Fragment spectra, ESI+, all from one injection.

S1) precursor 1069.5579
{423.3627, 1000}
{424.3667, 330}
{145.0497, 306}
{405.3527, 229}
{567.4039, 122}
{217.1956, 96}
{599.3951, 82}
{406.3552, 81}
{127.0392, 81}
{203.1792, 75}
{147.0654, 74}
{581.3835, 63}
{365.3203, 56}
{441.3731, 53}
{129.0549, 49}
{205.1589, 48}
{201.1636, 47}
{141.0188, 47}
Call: Likely Soyasaponin bg, CC1=C(O)C(=O)CC(OC2CC(C)(C)CC3C4=CCC5C6(C)CCC(OC7OC(C(=O)O)C(O)C(O)C7OC7OC(CO)C(O)C(O)C7OC7OC(C)C(O)C(O)C7O)C(C)(CO)C6CCC5(C)C4(C)CCC23C)O1 or a close isomer (C54H84O21, [M+H]+). (p = 0.72). Observed at 6.0 min.
Candidates for C54H84O21 [M+H]+, with the chance of each: 0.72 Soyasaponin bg, CC1=C(O)C(=O)CC(OC2CC(C)(C)CC3C4=CCC5C6(C)CCC(OC7OC(C(=O)O)C(O)C(O)C7OC7OC(CO)C(O)C(O)C7OC7OC(C)C(O)C(O)C7O)C(C)(CO)C6CCC5(C)C4(C)CCC23C)O1; 0.28 something else
Peak formulas, by exact mass: 127.0392 = C6H7O3+; 129.0549 = C6H9O3+; 141.0188 = C6H5O4+; 145.0497 = C6H9O4+; 147.0654 = C6H11O4+; 201.1636 = C15H21+; 203.1792 = C15H23+; 205.1589 = C14H21O+; 217.1956 = C16H25+; 365.3203 = C27H41+; 405.3527 = C30H45+; 423.3627 = C30H47O+; 441.3731 = C30H49O2+; 599.3951 = C36H55O7+

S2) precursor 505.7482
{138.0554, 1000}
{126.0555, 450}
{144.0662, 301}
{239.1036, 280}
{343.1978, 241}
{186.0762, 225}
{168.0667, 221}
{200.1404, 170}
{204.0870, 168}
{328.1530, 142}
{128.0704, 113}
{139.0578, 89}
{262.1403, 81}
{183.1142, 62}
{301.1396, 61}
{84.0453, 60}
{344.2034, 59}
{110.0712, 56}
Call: By mass alone: 168.0667 C8H10NO3+, 144.0662 C6H10NO3+, 138.0554 C7H8NO2+, 126.0555 C6H8NO2+, 110.0712 C5H8N3+, 84.0453 C4H6NO+. No formula scored well. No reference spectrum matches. Observed at 2.9 min.

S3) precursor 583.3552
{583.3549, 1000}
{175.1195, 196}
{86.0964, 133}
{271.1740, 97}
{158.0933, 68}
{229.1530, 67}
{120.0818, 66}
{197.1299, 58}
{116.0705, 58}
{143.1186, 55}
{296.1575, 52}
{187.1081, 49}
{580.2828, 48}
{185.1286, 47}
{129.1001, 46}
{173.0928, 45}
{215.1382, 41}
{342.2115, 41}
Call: By mass alone: 143.1186 C7H15N2O+, 120.0818 C8H10N+, 116.0705 C5H10NO2+, 86.0964 C5H12N+. Often a marker: 120.0818 (phenylalanine immonium), 86.0964 (leucine or isoleucine immonium); isomers are possible. No formula scored well. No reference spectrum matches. Observed at 3.8 min.

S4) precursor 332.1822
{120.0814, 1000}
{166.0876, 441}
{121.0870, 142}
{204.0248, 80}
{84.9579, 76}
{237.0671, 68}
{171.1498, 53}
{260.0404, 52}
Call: By mass alone: 171.1498 C9H19N2O+, 120.0814 C8H10N+. Often a marker: 120.0814 (phenylalanine immonium); isomers are possible. No formula scored well. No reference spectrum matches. Observed at 1.2 min.

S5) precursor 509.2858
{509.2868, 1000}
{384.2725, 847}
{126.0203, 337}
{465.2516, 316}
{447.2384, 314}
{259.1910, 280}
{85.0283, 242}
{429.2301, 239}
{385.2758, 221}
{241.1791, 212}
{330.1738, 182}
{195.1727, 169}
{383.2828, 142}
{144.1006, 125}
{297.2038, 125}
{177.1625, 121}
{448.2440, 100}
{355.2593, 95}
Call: Likely formula C23H44N2O8S ([M+H]+, ion C23H45N2O8S+). Observed at 4.6 min.

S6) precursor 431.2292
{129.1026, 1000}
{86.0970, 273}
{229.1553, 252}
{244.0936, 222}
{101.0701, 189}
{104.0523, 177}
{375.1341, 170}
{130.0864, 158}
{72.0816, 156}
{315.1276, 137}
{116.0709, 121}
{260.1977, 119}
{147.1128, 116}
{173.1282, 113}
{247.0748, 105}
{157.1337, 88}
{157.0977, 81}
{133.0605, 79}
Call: Best ion formula, uncertain: C22H31N4O5+. (p = 0.53). Observed at 3.5 min.
Peak formulas, by exact mass: 72.0816 = C4H10N+; 86.0970 = C5H12N+; 116.0709 = C5H10NO2+; 129.1026 = C6H13N2O+; 130.0864 = C6H12NO2+; 133.0605 = C4H9N2O3+; 147.1128 = C6H15N2O2+; 157.0977 = C7H13N2O2+; 157.1337 = C8H17N2O+; 173.1282 = C8H17N2O2+; 229.1553 = C11H21N2O3+; 244.0936 = C9H14N3O5+; 260.1977 = C12H26N3O3+; 315.1276 = C21H17NO2+•

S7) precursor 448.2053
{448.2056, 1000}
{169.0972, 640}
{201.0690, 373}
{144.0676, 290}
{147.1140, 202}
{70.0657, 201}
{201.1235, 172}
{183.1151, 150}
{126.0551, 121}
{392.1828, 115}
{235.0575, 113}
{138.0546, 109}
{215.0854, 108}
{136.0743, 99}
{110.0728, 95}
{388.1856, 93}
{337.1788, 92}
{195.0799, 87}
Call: Losses from the precursor: C2H4O2 to 388.1856. By mass alone: 70.0657 C4H8N+. Often a marker: 70.0657 (proline immonium); isomers are possible. No formula scored well. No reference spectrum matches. Observed at 3.0 min.

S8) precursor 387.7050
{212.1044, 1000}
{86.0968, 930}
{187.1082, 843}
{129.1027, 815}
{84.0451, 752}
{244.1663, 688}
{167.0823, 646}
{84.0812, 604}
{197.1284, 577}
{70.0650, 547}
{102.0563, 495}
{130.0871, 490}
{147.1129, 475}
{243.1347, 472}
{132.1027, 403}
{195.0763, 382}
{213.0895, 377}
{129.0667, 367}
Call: By mass alone: 147.1129 C6H15N2O2+, 132.1027 C6H14NO2+, 130.0871 C6H12NO2+, 129.1027 C6H13N2O+, 86.0968 C5H12N+, 84.0812 C5H10N+, 84.0451 C4H6NO+, 70.0650 C4H8N+. Often a marker: 84.0812 (lysine or pipecolate immonium), 84.0451 (glutamate or glutamine fragment), 70.0650 (proline immonium); isomers are possible. No formula scored well. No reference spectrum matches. Observed at 3.1 min.

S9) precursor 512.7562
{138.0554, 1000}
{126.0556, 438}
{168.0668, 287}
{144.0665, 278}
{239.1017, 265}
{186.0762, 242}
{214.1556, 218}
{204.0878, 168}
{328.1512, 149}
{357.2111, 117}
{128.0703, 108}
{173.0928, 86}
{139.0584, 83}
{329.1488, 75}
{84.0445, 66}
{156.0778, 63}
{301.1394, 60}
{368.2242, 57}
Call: By mass alone: 168.0668 C8H10NO3+, 144.0665 C6H10NO3+, 138.0554 C7H8NO2+, 126.0556 C6H8NO2+, 84.0445 C4H6NO+. No formula scored well. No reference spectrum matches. Observed at 3.0 min.

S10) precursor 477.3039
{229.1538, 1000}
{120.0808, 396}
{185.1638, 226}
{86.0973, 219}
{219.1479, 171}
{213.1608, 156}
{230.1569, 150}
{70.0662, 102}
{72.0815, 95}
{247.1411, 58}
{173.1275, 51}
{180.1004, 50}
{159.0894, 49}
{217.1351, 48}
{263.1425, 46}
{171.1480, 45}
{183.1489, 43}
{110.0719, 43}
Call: By mass alone: 120.0808 C8H10N+, 86.0973 C5H12N+, 72.0815 C4H10N+. Often a marker: 120.0808 (phenylalanine immonium), 86.0973 (leucine or isoleucine immonium); isomers are possible. No formula scored well. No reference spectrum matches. Observed at 4.2 min.

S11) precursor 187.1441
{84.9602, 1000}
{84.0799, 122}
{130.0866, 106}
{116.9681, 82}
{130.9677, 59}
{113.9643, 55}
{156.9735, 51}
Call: Best ion formula, uncertain: C9H19N2O2+. Some main peaks are unassigned, so the spectrum may be mixed. Observed at 1.8 min.

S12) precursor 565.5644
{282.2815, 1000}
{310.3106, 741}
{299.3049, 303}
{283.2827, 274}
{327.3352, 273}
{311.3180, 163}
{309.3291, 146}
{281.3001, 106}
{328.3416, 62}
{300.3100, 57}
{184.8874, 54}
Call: Best ion formula, uncertain: C36H73N2O2+. The call may need more than this one scan. Observed at 8.9 min.

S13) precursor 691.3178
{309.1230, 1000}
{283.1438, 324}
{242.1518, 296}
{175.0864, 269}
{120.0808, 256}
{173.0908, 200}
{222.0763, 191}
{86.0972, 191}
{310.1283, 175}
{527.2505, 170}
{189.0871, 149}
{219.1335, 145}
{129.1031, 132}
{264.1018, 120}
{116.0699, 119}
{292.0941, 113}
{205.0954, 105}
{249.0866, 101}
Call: Best ion formula, uncertain: C33H47N4O12+. A better scan would help confirm this. (p = 0.57). Observed at 3.8 min.
Peak formulas, by exact mass: 86.0972 = C5H12N+; 116.0699 = C5H10NO2+; 120.0808 = C8H10N+; 129.1031 = C6H13N2O+; 175.0864 = C10H11N2O+; 189.0871 = C7H13N2O4+; 219.1335 = C9H19N2O4+; 222.0763 = C11H12NO4+; 249.0866 = C12H13N2O4+; 264.1018 = C17H14NO2+; 283.1438 = C17H19N2O2+; 292.0941 = C13H14N3O5+; 309.1230 = C18H17N2O3+

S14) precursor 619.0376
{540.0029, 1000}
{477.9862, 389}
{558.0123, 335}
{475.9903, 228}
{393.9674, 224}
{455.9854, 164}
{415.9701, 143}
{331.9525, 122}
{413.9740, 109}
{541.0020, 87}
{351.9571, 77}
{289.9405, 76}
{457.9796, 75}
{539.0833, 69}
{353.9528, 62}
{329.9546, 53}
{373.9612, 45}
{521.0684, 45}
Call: Reads as inorganic or metal-containing ion. (p = 0.80). Observed at 4.5 min.

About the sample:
Species: Acinonyx jubatus
Acquired on: maXis
Treatment: original diet (Special Beef)
Health: unhealthy
Material: feces
Method: C18 positive ESI maXis
Data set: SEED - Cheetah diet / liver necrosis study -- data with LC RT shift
